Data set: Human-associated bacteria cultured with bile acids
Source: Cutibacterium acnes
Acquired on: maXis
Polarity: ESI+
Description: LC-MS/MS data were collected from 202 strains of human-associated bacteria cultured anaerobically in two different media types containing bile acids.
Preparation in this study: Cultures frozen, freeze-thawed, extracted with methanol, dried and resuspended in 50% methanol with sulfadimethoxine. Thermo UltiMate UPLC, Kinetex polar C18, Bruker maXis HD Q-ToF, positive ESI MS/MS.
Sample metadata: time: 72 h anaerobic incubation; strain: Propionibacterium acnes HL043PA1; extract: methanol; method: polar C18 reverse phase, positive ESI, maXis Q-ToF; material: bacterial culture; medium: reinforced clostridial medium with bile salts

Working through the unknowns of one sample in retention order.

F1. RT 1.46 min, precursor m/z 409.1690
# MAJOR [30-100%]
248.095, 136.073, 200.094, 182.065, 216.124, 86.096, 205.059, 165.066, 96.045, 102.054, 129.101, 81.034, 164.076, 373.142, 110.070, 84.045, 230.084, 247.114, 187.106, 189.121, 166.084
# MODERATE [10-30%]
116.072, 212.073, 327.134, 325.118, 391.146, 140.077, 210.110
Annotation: Small ions: 102.054 C4H8NO2+, 96.045 C5H6NO+, 86.096 C5H12N+, 84.045 C4H6NO+, 81.034 C5H5O+. Possible markers: 86.096 (leucine or isoleucine immonium), 84.045 (glutamate or glutamine fragment). No confident formula. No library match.

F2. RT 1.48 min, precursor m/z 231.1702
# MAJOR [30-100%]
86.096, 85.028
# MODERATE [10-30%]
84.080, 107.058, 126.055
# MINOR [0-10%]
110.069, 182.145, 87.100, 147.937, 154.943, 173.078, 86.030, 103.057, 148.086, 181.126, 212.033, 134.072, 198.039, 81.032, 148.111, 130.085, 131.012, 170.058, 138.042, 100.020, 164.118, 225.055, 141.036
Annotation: Likely formula C11H22N2O3 ([M+H]+, ion C11H23N2O3+). Likely class: Carboxylic acids and derivatives.
Peak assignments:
84.080 = C5H10N+
85.028 = C4H5O2+
86.096 = C5H12N+
126.055 = C6H8NO2+

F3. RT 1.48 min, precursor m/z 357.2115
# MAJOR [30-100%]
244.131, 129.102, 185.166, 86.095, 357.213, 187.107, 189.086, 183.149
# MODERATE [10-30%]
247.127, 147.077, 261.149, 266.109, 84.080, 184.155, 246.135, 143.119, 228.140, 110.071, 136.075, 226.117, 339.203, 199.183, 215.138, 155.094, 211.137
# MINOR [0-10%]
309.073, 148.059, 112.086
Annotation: Likely formula C16H28N4O5 ([M+H]+, ion C16H29N4O5+). A better scan would help confirm this.
Peak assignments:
84.080 = C5H10N+
110.071 = C5H8N3+
129.102 = C6H13N2O+
136.075 = C8H10NO+
147.077 = C5H11N2O3+
183.149 = C10H19N2O+
187.107 = C8H15N2O3+
189.086 = C7H13N2O4+
215.138 = C10H19N2O3+
228.140 = C15H18NO+
339.203 = C16H27N4O4+
357.213 = C16H29N4O5+ precursor
Chance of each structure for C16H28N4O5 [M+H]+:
0.28 Ile-Pro-Gln, CCC(C)C(N)C(=O)N1CCCC1C(=O)NC(CCC(N)=O)C(=O)O
0.14 Leu-Pro-Gln, CC(C)CC(N)C(=O)N1CCCC1C(=O)NC(CCC(N)=O)C(=O)O
0.58 not listed

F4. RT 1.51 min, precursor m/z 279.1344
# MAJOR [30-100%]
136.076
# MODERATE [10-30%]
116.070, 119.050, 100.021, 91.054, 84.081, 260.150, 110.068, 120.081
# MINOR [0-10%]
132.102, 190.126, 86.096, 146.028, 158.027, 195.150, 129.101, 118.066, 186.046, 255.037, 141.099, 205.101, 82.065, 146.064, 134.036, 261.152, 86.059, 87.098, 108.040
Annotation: Likely formula C14H18N2O4 ([M+H]+, ion C14H19N2O4+). Likely class: Carboxylic acids and derivatives.
Peak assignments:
82.065 = C5H8N+
84.081 = C5H10N+
86.096 = C5H12N+
91.054 = C7H7+
119.050 = C8H7O+
120.081 = C8H10N+
129.101 = C6H13N2O+
132.102 = C6H14NO2+
136.076 = C8H10NO+
195.150 = C11H19N2O+

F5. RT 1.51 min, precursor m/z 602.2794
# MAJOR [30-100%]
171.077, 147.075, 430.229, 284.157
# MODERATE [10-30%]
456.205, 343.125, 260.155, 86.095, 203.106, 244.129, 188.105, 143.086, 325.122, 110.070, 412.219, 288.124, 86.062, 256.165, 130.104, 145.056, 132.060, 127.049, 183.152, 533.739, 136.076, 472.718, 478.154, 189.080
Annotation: Likely formula C24H39N7O11 ([M+H]+, ion C24H40N7O11+). A better scan would help confirm this.
Peak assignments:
127.049 = C5H7N2O2+
136.076 = C8H10NO+
143.086 = C11H11+
171.077 = C7H11N2O3+
203.106 = C13H15O2+
256.165 = C12H22N3O3+
284.157 = C8H22N5O6+
456.205 = C14H30N7O10+
478.154 = C15H24N7O11+

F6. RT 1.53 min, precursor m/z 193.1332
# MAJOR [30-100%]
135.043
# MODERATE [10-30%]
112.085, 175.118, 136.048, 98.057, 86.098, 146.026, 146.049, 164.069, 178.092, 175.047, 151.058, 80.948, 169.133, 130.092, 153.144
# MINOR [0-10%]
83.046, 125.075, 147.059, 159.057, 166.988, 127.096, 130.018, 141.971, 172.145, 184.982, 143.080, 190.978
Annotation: Best ion formula, uncertain: C11H17N2O+. Some main peaks are unassigned, so the spectrum may be mixed.

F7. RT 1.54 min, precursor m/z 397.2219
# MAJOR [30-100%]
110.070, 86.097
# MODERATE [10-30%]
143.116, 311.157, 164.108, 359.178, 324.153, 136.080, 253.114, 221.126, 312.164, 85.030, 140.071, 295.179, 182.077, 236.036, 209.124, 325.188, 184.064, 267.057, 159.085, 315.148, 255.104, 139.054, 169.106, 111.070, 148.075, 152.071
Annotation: Best ion formula, uncertain: C17H29N6O5+. A better scan would help confirm this.
Peak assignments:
86.097 = C5H12N+
110.070 = C5H8N3+
139.054 = C11H7+
140.071 = C7H10NO2+
148.075 = C7H8N4+•
152.071 = C8H10NO2+
164.108 = C10H14NO+
182.077 = C4H12N3O5+
209.124 = C6H17N4O4+
311.157 = C13H21N5O4+•
325.188 = C15H25N4O4+

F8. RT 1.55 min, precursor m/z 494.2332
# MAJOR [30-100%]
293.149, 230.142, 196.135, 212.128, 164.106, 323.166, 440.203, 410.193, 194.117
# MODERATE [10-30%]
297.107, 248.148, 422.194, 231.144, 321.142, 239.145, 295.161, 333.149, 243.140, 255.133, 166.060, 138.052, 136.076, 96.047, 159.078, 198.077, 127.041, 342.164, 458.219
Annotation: Best ion formula, uncertain: C20H36N3O11+. A better scan would help confirm this.
Peak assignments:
127.041 = C9H5N+•
136.076 = C8H10NO+
166.060 = C7H8N3O2+
194.117 = C11H16NO2+
198.077 = C9H12NO4+
212.128 = C11H18NO3+
230.142 = C14H18N2O+•
248.148 = C11H22NO5+
255.133 = C12H19N2O4+
333.149 = C10H25N2O10+
410.193 = C19H28N3O7+
422.194 = C20H28N3O7+
440.203 = C20H30N3O8+

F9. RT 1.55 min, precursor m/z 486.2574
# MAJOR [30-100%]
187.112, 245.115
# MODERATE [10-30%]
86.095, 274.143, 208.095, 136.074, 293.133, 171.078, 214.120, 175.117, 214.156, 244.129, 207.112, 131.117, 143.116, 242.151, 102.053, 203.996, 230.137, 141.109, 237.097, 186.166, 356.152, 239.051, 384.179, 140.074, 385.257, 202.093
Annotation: Best ion formula, uncertain: C21H36N5O8+. A better scan would help confirm this.
Peak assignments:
136.074 = C6H8N4+•
171.078 = C10H9N3+•
187.112 = C13H15O+
202.093 = C6H12N5O3+
207.112 = C11H15N2O2+
208.095 = C9H12N4O2+•
239.051 = C6H11N2O8+
244.129 = C10H18N3O4+
245.115 = C13H15N3O2+•
274.143 = C16H20NO3+
385.257 = C19H35N3O5+•

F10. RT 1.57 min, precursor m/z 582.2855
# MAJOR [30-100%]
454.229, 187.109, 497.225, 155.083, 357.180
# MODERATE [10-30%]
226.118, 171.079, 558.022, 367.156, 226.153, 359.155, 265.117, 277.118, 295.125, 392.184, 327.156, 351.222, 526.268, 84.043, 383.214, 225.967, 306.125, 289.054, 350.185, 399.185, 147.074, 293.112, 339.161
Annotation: Best ion formula, uncertain: C25H40N7O9+. A better scan would help confirm this.
Peak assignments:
171.079 = C10H9N3+•
187.109 = C8H15N2O3+
226.118 = C10H16N3O3+
226.153 = C9H18N6O+•
277.118 = C14H17N2O4+
295.125 = C9H19N4O7+
339.161 = C10H23N6O7+
350.185 = C18H26N2O5+•
357.180 = C20H25N2O4+
367.156 = C11H23N6O8+
383.214 = C14H31N4O8+
399.185 = C12H27N6O9+
454.229 = C20H32N5O7+
497.225 = C22H33N4O9+

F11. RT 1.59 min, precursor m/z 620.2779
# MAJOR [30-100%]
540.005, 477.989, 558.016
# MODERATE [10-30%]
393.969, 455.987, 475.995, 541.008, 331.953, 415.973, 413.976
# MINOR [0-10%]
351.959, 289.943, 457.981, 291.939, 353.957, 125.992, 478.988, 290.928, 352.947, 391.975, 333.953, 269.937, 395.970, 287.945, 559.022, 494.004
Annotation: Composition C25H42N5O13+; not identified further. A better scan would help confirm this. Some main peaks are unassigned, so the spectrum may be mixed.

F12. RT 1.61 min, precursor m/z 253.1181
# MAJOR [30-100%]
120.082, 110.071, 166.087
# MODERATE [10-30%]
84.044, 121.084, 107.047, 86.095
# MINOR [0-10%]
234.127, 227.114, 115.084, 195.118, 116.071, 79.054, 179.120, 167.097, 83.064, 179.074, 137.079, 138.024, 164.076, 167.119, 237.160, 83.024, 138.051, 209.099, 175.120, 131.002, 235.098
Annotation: Likely Ser-phe, NC(CO)C(=O)NC(Cc1ccccc1)C(=O)O or a close isomer (C12H16N2O4, [M+H]+).

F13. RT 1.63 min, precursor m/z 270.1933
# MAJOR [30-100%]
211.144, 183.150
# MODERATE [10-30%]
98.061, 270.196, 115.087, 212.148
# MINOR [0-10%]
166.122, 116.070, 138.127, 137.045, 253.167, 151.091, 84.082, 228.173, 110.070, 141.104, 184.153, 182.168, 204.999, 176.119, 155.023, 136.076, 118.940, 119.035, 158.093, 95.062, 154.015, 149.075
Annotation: [M+H]+ of C12H23N5O2; a weak lead is cyclo(L-Leu-Arg), CC(C)CC1NC(=O)C(CCCNC(=N)N)NC1=O or something close to it. Likely class: Carboxylic acids and derivatives.
Peak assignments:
98.061 = C5H8NO+
115.087 = C5H11N2O+
116.070 = C5H10NO2+
119.035 = C5H3N4+
136.076 = C8H10NO+
137.045 = C5H5N4O+
138.127 = C9H16N+
158.093 = C6H12N3O2+
166.122 = C10H16NO+
176.119 = C10H14N3+
183.150 = C10H19N2O+
211.144 = C11H19N2O2+
253.167 = C12H21N4O2+
Chance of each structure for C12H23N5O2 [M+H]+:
0.43 cyclo(L-Leu-Arg), CC(C)CC1NC(=O)C(CCCNC(=N)N)NC1=O
0.06 CCC(C)C1NC(=O)C(CCCNC(=N)N)NC1=O (in silico)
0.51 not listed

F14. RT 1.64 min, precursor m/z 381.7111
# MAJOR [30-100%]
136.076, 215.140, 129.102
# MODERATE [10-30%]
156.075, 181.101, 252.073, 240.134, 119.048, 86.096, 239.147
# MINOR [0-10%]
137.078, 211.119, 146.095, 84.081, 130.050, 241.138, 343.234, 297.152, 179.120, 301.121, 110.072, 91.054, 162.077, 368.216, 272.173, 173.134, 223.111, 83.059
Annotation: Small ions: 130.050 C5H8NO3+, 86.096 C5H12N+, 84.081 C5H10N+. No confident formula. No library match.

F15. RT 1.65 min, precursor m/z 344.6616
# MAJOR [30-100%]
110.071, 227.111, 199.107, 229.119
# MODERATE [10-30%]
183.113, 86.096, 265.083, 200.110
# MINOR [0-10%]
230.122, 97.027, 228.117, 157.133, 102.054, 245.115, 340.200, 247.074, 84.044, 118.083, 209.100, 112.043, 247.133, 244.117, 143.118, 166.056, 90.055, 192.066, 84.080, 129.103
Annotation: Small ions: 102.054 C4H8NO2+, 90.055 C3H8NO2+, 86.096 C5H12N+, 84.080 C5H10N+, 84.044 C4H6NO+. Possible markers: 86.096 (leucine or isoleucine immonium). No confident formula. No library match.

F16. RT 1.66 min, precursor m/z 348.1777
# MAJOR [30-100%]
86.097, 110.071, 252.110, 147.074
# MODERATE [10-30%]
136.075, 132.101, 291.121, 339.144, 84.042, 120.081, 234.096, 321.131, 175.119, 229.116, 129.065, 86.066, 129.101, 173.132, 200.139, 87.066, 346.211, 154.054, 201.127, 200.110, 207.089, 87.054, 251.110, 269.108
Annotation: Best ion formula, uncertain: C14H26N3O7+. A better scan would help confirm this.
Peak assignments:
86.097 = C5H12N+
110.071 = C5H8N3+
120.081 = C8H10N+
132.101 = C6H14NO2+
136.075 = C8H10NO+
173.132 = C13H17+
200.139 = C9H18N3O2+
201.127 = C12H15N3+•
207.089 = C11H13NO3+•
234.096 = C9H16NO6+
252.110 = C12H16N2O4+•

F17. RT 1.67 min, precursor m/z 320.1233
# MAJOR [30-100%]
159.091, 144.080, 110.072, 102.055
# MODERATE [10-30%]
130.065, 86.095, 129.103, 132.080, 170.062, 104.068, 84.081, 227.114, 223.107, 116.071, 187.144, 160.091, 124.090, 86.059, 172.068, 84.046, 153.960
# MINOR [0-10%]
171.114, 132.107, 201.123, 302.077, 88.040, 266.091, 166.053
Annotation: Likely formula C15H17N3O5 ([M+H]+, ion C15H18N3O5+). Likely class: Carboxylic acids and derivatives.
Peak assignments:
84.081 = C5H10N+
86.059 = C4H8NO+
102.055 = C4H8NO2+
116.071 = C5H10NO2+
129.103 = C6H13N2O+
130.065 = C9H8N+
132.080 = C9H10N+
144.080 = C10H10N+
159.091 = C10H11N2+
223.107 = C11H15N2O3+
Chance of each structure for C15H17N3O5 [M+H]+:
0.38 Tryptophyl-Aspartate, NC(Cc1c[nH]c2ccccc12)C(=O)NC(CC(=O)O)C(=O)O
0.05 aspartyltryptophan, NC(CC(=O)O)C(=O)NC(Cc1c[nH]c2ccccc12)C(=O)O
0.57 not listed

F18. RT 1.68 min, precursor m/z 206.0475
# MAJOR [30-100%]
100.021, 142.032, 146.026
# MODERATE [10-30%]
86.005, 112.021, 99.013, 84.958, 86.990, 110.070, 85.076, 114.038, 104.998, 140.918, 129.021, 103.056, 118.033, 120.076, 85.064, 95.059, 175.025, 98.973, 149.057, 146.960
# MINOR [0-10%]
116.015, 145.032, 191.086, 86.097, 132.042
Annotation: Likely formula C7H11NO4S ([M+H]+, ion C7H12NO4S+). A better scan would help confirm this.
Peak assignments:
85.064 = C5H9O+
86.005 = C3H4NS+
86.097 = C5H12N+
86.990 = C3H3OS+
100.021 = C4H6NS+
112.021 = C5H6NS+
114.038 = C5H8NS+
118.033 = C4H8NOS+
142.032 = C6H8NOS+
145.032 = C6H9O2S+
Chance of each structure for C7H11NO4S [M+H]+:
0.05 Dacisteine, CC(=O)NC(CSC(C)=O)C(=O)O
0.03 Telmesteine, CCOC(=O)N1CSCC1C(=O)O
0.03 dimethyl 1,3-thiazolidine-2,4-dicarboxylate, COC(=O)C1CSC(C(=O)OC)N1
0.89 not listed

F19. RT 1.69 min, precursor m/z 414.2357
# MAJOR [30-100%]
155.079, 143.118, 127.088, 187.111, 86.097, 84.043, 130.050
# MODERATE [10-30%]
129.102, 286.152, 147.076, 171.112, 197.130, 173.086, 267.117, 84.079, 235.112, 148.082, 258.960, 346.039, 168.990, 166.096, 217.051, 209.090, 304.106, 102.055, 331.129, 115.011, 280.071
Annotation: Best ion formula, uncertain: C18H32N5O6+. A better scan would help confirm this.
Peak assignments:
86.097 = C5H12N+
102.055 = C4H8NO2+
129.102 = C6H13N2O+
130.050 = C5H8NO3+
143.118 = C7H15N2O+
147.076 = C5H11N2O3+
155.079 = C5H9N5O+•
166.096 = C8H12N3O+
286.152 = C11H20N5O4+
